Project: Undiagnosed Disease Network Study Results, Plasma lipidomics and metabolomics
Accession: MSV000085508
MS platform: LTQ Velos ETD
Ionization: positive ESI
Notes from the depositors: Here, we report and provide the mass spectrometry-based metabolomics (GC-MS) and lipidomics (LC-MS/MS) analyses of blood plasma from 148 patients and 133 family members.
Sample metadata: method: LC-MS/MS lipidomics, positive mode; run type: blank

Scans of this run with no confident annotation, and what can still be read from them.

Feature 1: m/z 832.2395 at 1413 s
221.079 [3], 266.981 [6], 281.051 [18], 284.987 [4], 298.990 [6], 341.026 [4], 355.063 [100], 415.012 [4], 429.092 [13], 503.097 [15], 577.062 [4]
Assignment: Likely siloxane background ion. A better scan would help confirm this. (p = 0.93)

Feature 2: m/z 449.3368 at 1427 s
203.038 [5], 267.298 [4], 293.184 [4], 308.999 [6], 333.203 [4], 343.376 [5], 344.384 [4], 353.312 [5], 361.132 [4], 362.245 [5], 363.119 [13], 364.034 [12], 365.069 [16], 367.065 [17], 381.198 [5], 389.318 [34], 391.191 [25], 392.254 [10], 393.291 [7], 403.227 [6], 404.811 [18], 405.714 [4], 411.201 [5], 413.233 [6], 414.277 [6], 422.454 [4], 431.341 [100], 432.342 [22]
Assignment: Best ion formula, uncertain: C26H45N2O4+. Some main peaks are unassigned, so the spectrum may be mixed.

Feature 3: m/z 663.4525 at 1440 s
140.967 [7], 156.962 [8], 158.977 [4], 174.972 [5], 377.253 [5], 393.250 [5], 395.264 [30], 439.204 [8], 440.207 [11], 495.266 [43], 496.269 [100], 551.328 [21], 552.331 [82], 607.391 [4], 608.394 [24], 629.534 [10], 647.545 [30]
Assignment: [M+H]+ of C42H63O4P, probably Tris(2,4-di-tert-butylphenyl)phosphate, CC(C)(C)c1ccc(OP(=O)(Oc2ccc(C(C)(C)C)cc2C(C)(C)C)Oc2ccc(C(C)(C)C)cc2C(C)(C)C)c(C(C)(C)C)c1.

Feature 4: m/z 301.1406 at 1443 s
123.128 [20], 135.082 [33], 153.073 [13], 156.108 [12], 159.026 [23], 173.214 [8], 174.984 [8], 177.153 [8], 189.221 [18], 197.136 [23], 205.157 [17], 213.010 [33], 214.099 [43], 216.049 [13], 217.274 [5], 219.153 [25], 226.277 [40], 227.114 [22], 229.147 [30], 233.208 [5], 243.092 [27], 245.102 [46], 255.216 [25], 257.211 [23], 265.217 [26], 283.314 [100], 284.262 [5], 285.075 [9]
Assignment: The ion is C16H22NaO4+. This ion alone may not settle the call. Some main peaks are unassigned, so the spectrum may be mixed.

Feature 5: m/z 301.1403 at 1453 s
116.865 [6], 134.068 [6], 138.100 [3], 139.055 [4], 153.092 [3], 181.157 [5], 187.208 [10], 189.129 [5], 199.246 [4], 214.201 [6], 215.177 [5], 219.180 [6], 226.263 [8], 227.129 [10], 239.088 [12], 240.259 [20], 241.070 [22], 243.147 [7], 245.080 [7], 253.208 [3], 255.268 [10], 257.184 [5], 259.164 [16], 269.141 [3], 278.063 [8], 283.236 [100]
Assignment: The ion is C16H22NaO4+. This ion alone may not settle the call. Some main peaks are unassigned, so the spectrum may be mixed.

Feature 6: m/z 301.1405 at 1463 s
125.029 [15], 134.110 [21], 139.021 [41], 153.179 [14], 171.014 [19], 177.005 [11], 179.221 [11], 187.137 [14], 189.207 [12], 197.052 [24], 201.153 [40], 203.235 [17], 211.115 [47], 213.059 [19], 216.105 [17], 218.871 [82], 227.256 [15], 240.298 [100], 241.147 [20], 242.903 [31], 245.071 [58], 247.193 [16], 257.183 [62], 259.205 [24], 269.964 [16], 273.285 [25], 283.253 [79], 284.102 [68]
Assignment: The ion is C16H22NaO4+. This ion alone may not settle the call. Some main peaks are unassigned, so the spectrum may be mixed.

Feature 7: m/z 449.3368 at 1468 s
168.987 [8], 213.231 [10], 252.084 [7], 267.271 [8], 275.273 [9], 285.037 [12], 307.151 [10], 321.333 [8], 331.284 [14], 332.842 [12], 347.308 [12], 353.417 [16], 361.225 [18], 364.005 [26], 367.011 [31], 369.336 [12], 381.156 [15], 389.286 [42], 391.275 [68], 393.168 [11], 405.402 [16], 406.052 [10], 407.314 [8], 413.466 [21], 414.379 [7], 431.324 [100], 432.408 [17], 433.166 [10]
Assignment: Best ion formula, uncertain: C26H45N2O4+.

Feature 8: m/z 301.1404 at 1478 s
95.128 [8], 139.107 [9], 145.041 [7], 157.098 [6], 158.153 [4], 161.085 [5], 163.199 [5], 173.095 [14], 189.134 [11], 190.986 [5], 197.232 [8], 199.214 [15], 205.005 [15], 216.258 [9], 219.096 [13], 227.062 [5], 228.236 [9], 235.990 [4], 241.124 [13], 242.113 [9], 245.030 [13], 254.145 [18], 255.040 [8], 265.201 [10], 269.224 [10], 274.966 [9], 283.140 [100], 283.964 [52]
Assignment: Best ion formula, uncertain: C16H22NaO4+. Some main peaks are unassigned, so the spectrum may be mixed.

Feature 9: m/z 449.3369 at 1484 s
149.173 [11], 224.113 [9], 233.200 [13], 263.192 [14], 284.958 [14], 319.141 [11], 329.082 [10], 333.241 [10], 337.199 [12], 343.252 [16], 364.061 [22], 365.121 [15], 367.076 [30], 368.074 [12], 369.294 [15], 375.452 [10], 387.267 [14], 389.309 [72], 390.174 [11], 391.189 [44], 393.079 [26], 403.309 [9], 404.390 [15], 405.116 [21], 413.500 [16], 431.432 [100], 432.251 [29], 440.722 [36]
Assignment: Best ion formula, uncertain: C26H45N2O4+. Some main peaks are unassigned, so the spectrum may be mixed.

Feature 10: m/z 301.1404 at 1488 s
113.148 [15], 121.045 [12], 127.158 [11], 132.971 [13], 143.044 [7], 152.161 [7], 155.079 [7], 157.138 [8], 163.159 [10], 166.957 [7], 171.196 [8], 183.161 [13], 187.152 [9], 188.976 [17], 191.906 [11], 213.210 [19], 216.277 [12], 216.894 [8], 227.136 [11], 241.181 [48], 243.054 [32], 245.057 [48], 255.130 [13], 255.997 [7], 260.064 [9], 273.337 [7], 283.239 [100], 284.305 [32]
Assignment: The ion is C16H22NaO4+. This ion alone may not settle the call. Some main peaks are unassigned, so the spectrum may be mixed.

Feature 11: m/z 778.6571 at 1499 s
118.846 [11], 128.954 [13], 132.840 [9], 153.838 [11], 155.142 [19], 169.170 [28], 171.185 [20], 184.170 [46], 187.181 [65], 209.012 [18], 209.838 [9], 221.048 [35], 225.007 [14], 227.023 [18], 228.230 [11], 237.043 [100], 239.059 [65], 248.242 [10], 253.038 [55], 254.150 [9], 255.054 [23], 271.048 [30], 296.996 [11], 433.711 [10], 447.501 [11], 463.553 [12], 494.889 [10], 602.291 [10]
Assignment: Fragments with one fitting formula: 171.185 C10H23N2+, 169.170 C10H21N2+. No confident formula. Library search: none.

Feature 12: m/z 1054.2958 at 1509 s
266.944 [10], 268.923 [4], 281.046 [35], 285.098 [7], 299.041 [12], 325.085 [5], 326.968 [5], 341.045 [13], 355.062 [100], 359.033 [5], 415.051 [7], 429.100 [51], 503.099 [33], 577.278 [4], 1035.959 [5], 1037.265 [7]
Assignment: Likely siloxane background ion. A better scan would help confirm this. (p = 0.93)

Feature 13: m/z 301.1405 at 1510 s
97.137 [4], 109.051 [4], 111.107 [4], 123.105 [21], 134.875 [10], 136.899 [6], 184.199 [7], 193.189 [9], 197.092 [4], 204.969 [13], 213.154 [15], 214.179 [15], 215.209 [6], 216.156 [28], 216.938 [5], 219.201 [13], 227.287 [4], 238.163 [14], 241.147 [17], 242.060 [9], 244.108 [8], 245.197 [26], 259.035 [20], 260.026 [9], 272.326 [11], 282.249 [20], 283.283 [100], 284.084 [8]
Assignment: The ion is C16H22NaO4+. This ion alone may not settle the call. Some main peaks are unassigned, so the spectrum may be mixed.

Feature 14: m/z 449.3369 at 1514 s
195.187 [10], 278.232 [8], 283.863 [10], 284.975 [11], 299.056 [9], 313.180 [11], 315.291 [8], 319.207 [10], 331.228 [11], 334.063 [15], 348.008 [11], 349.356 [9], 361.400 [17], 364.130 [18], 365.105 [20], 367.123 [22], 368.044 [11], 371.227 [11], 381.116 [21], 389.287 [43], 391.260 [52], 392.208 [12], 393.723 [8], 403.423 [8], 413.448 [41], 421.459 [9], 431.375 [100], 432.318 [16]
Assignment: Best ion formula, uncertain: C26H45N2O4+. A better scan would help confirm this. Some main peaks are unassigned, so the spectrum may be mixed.

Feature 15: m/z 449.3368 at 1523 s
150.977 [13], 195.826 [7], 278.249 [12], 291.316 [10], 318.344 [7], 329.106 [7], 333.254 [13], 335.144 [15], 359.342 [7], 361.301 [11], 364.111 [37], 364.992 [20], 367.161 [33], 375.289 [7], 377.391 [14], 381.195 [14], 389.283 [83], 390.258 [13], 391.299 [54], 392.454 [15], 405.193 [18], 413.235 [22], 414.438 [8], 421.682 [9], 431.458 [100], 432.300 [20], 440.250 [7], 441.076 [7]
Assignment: Best ion formula, uncertain: C26H45N2O4+. Some main peaks are unassigned, so the spectrum may be mixed.
